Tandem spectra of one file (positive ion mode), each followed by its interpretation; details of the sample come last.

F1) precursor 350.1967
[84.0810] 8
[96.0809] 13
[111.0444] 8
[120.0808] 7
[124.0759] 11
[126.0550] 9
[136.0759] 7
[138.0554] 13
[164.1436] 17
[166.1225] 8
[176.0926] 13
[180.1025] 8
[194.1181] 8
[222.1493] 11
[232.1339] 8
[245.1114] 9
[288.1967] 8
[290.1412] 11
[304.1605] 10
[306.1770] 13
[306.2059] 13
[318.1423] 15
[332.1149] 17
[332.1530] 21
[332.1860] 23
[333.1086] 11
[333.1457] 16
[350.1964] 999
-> Tentative composition C19H28NO5+. Confidence 0.78. Observed at 0.7 min.
Peaks:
84.0810 C5H10N+
96.0809 C6H10N+
111.0444 C6H7O2+
120.0808 C8H10N+
124.0759 C7H10NO+
126.0550 C6H8NO2+
136.0759 C8H10NO+
138.0554 C7H8NO2+
164.1436 C11H18N+ (C8H10O5 lost)
166.1225 C10H16NO+ (C9H12O4 lost)
176.0926 C7H14NO4+ (C12H14O lost)
180.1025 C10H14NO2+ (C9H14O3 lost)
194.1181 C11H16NO2+ (C8H12O3 lost)
222.1493 C13H20NO2+ (C6H8O3 lost)
232.1339 C14H18NO2+ (C5H10O3 lost)
288.1967 C18H26NO2+ (CH2O3 lost)
306.2059 C18H28NO3+ (CO2 lost)
332.1860 C19H26NO4+ (H2O lost)
350.1964 C19H28NO5+ (precursor)

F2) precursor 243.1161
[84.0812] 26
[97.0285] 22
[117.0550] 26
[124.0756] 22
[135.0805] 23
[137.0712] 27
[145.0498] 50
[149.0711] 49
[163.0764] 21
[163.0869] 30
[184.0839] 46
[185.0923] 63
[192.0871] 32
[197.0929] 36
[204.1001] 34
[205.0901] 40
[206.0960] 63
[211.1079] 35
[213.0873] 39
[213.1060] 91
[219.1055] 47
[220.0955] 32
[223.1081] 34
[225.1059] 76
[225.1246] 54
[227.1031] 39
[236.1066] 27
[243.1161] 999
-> Neutral losses: H2O to 225.1059, CH2O to 213.1060. Low-mass fragments fit 137.0712 C7H9N2O+, 135.0805 C9H11O+, 124.0756 C7H10NO+, 97.0285 C5H5O2+, 84.0812 C5H10N+. Observed at 0.9 min.

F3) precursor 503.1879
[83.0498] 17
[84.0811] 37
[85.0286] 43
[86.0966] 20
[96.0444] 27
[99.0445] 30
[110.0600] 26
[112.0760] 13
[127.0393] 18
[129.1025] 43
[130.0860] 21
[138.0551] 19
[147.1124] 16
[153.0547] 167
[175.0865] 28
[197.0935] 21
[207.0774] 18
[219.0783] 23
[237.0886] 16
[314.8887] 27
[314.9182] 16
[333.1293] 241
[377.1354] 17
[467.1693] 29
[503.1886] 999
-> Low-mass fragments fit 153.0547 C8H9O3+, 138.0551 C7H8NO2+, 130.0860 C6H12NO2+, 129.1025 C6H13N2O+, 127.0393 C6H7O3+, 112.0760 C6H10NO+, 110.0600 C6H8NO+, 99.0445 C5H7O2+, 96.0444 C5H6NO+, 86.0966 C5H12N+, 85.0286 C4H5O2+, 84.0811 C5H10N+. Observed at 0.9 min.

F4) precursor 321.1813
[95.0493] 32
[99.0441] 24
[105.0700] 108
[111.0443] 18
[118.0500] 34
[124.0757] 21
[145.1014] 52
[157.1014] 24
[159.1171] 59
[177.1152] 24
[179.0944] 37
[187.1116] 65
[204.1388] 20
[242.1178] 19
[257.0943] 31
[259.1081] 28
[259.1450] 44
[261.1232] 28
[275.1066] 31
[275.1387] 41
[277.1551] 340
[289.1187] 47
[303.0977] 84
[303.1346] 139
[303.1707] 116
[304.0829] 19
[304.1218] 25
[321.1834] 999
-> Neutral losses: H2O to 303.1707, C2H6O to 275.1387. Low-mass fragments fit 159.1171 C12H15+, 157.1014 C12H13+, 145.1014 C11H13+, 124.0757 C7H10NO+, 118.0500 C4H8NO3+, 111.0443 C6H7O2+, 105.0700 C8H9+, 99.0441 C5H7O2+, 95.0493 C6H7O+. Observed at 2.0 min.

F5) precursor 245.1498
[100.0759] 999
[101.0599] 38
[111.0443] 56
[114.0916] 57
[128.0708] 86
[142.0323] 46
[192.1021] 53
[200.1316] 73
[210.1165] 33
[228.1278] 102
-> Likely formula C11H20N2O4 ([M+H]+, ion C11H21N2O4+). Confidence 0.77. Observed at 2.2 min.
Peaks:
100.0759 C5H10NO+ (C6H11NO3 lost)
111.0443 C6H7O2+ (C5H14N2O2 lost)
114.0916 C6H12NO+ (C5H9NO3 lost)
128.0708 C6H10NO2+ (C5H11NO2 lost)
192.1021 C11H14NO2+ (2 H2O + NH3 lost)

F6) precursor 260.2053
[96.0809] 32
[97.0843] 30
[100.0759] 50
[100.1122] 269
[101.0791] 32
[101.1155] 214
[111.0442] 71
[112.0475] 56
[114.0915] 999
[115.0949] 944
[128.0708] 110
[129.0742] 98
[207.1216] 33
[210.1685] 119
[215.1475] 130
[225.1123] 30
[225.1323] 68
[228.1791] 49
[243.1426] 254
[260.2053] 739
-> Ion formula C13H27N2O3+; adduct and structure open. What was isolated is the M+1 isotope of that ion. Observed at 2.9 min.

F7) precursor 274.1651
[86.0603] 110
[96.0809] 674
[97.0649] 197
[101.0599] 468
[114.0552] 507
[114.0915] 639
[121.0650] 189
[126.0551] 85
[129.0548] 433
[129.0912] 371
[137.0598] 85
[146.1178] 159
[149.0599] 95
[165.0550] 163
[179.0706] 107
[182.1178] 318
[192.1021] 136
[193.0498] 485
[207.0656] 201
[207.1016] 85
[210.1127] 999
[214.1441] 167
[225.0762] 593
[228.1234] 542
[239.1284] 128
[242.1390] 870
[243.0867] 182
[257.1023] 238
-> [M+H]+ of C13H23NO5; a weak lead is 6-[(6-methoxy-6-oxohexyl)amino]-6-oxohexanoic acid, COC(=O)CCCCCNC(=O)CCCCC(=O)O or something close to it. Class: Fatty Acyls. Confidence 0.50. Observed at 5.5 min.
Peaks:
86.0603 C4H8NO+ (C9H16O4 lost)
96.0809 C6H10N+ (C7H14O5 lost)
97.0649 C6H9O+ (C7H15NO4 lost)
101.0599 C5H9O2+ (C8H15NO3 lost)
114.0552 C5H8NO2+ (C8H16O3 lost)
114.0915 C6H12NO+ (C7H12O4 lost)
121.0650 C8H9O+ (C5H15NO4 lost)
126.0551 C6H8NO2+ (C7H16O3 lost)
129.0548 C6H9O3+ (C7H15NO2 lost)
129.0912 C7H13O2+ (C6H11NO3 lost)
137.0598 C8H9O2+ (C5H15NO3 lost)
146.1178 C7H16NO2+ (C6H8O3 lost)
149.0599 C9H9O2+ (C4H15NO3 lost)
179.0706 C10H11O3+ (C3H13NO2 lost)
182.1178 C10H16NO2+ (C3H8O3 lost)
192.1021 C11H14NO2+ (C2H10O3 lost)
207.1016 C12H15O3+ (CH9NO2 lost)
210.1127 C11H16NO3+ (C2H8O2 lost)
214.1441 C11H20NO3+ (C2H4O2 lost)
228.1234 C11H18NO4+ (C2H6O lost)
239.1284 C13H19O4+ (H2O + NH3 lost)
242.1390 C12H20NO4+ (CH4O lost)

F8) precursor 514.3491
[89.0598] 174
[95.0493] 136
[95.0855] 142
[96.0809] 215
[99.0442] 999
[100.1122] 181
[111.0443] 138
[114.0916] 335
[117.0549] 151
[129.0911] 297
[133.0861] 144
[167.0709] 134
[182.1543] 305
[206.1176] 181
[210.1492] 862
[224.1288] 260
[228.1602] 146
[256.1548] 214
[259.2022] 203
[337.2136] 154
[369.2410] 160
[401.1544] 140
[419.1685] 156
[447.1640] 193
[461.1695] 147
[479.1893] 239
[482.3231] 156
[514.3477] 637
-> [M+H]+ of C26H47N3O7; a weak lead is COC(=O)CCCCCNC(=O)CCCCCNC(=O)CCCCCNC(=O)CCCCC(=O)OC or something close to it. Class: Fatty Acyls. Confidence 0.51. Observed at 6.5 min.
Ranked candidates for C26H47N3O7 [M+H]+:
COC(=O)CCCCCNC(=O)CCCCCNC(=O)CCCCCNC(=O)CCCCC(=O)OC: 0.26
not listed: 0.74
Peaks:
95.0493 C6H7O+
95.0855 C7H11+
96.0809 C6H10N+
99.0442 C5H7O2+
100.1122 C6H14N+
111.0443 C6H7O2+
114.0916 C6H12NO+
117.0549 C5H9O3+
129.0911 C7H13O2+
167.0709 C9H11O3+
182.1543 C11H20NO+
206.1176 C12H16NO2+
210.1492 C12H20NO2+
224.1288 C12H18NO3+
228.1602 C12H22NO3+
256.1548 C13H22NO4+
259.2022 C13H27N2O3+
337.2136 C18H29N2O4+ (C8H19NO3 lost)
482.3231 C25H44N3O6+ (CH4O lost)
514.3477 C26H48N3O7+ (precursor)

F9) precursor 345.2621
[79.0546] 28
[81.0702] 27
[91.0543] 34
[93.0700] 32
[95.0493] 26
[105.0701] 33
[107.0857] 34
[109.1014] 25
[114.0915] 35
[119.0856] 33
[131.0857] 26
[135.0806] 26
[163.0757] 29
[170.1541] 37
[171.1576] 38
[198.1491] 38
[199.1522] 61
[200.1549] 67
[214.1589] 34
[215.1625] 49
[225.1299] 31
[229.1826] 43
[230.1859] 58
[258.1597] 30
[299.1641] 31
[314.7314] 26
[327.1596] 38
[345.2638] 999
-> Likely formula C22H33NO2 ([M+H]+, ion C22H34NO2+). What was isolated is the M+1 isotope of that ion. Confidence 0.79. Observed at 7.1 min.

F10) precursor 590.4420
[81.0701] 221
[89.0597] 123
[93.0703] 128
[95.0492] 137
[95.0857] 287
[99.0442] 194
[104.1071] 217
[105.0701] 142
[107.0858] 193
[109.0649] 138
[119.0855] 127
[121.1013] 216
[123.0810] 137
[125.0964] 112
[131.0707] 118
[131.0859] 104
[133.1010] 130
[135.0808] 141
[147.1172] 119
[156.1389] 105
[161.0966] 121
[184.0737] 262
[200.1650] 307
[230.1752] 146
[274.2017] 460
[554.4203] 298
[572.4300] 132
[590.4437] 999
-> Neutral losses: 2 H2O to 554.4203. Low-mass fragments fit 156.1389 C9H18NO+, 147.1172 C11H15+, 135.0808 C9H11O+, 131.0859 C10H11+, 131.0707 C6H11O3+, 125.0964 C8H13O+, 123.0810 C8H11O+, 121.1013 C9H13+, 119.0855 C9H11+, 109.0649 C7H9O+, 107.0858 C8H11+, 105.0701 C8H9+, 104.1071 C5H14NO+, 99.0442 C5H7O2+, 95.0857 C7H11+, 95.0492 C6H7O+, 93.0703 C7H9+, 89.0597 C4H9O2+, 81.0701 C6H9+. Observed at 7.9 min.

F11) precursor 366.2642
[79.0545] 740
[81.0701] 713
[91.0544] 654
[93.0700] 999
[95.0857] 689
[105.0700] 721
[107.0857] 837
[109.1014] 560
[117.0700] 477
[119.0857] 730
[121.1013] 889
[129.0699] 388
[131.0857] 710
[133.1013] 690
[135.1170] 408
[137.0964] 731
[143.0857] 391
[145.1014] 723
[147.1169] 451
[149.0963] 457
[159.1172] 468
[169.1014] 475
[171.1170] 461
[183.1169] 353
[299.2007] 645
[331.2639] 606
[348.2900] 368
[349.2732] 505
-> Likely formula C21H32O4 ([M+NH4]+, ion C21H36NO4+). Confidence 0.89. Observed at 10.2 min.
Peaks:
79.0545 C6H7+
81.0701 C6H9+
91.0544 C7H7+
93.0700 C7H9+
95.0857 C7H11+
105.0700 C8H9+
107.0857 C8H11+
109.1014 C8H13+
117.0700 C9H9+
119.0857 C9H11+
121.1013 C9H13+
129.0699 C10H9+
131.0857 C10H11+
135.1170 C10H15+
137.0964 C9H13O+
143.0857 C11H11+
145.1014 C11H13+
147.1169 C11H15+
149.0963 C10H13O+
159.1172 C12H15+
169.1014 C13H13+ (C8H23NO4 lost)
171.1170 C13H15+ (C8H21NO4 lost)
183.1169 C14H15+ (C7H21NO4 lost)
299.2007 C20H27O2+ (CH9NO2 lost)

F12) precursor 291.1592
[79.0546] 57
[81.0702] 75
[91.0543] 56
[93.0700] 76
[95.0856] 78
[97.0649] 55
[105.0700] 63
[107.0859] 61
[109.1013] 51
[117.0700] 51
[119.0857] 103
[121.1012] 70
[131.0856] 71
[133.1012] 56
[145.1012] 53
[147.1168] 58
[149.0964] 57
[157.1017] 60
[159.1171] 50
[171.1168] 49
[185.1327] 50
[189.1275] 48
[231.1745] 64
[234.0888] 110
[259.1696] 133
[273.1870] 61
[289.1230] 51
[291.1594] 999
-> Likely formula C17H22O4 ([M+H]+, ion C17H23O4+). Confidence 0.91. Observed at 10.5 min.
Peaks:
79.0546 C6H7+
81.0702 C6H9+
91.0543 C7H7+
93.0700 C7H9+ (C10H14O4 lost)
95.0856 C7H11+ (C10H12O4 lost)
97.0649 C6H9O+ (C11H14O3 lost)
105.0700 C8H9+ (C9H14O4 lost)
107.0859 C8H11+ (C9H12O4 lost)
109.1013 C8H13+ (C9H10O4 lost)
117.0700 C9H9+ (C8H14O4 lost)
119.0857 C9H11+ (C8H12O4 lost)
121.1012 C9H13+ (C8H10O4 lost)
131.0856 C10H11+ (C7H12O4 lost)
145.1012 C11H13+ (C6H10O4 lost)
147.1168 C11H15+ (C6H8O4 lost)
149.0964 C10H13O+ (C7H10O3 lost)
157.1017 C12H13+ (C5H10O4 lost)
159.1171 C12H15+ (C5H8O4 lost)
171.1168 C13H15+ (C4H8O4 lost)
185.1327 C14H17+ (C3H6O4 lost)
189.1275 C13H17O+ (C4H6O3 lost)
234.0888 C13H14O4+•
291.1594 C17H23O4+ (precursor)

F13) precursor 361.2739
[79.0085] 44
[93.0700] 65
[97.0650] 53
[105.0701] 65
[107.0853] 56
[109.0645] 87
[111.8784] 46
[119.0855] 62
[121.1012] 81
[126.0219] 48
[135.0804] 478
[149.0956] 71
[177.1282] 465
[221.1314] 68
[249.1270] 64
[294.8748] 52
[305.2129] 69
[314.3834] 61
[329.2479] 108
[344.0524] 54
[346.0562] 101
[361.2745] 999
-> Likely formula C23H36O3 ([M+H]+, ion C23H37O3+). Confidence 0.70. Observed at 11.2 min.
Peaks:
93.0700 C7H9+
97.0650 C6H9O+
105.0701 C8H9+
107.0853 C8H11+
109.0645 C7H9O+
119.0855 C9H11+
121.1012 C9H13+
135.0804 C9H11O+
149.0956 C10H13O+
177.1282 C12H17O+ (C11H20O2 lost)
329.2479 C22H33O2+ (CH4O lost)
361.2745 C23H37O3+ (precursor)

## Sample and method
Source given for the study: Ocean Environmental Samples
Acquired on: Q Exactive
Study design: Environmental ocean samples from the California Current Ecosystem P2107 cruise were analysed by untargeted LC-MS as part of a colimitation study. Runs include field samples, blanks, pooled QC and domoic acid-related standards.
Method: Q Exactive
Project: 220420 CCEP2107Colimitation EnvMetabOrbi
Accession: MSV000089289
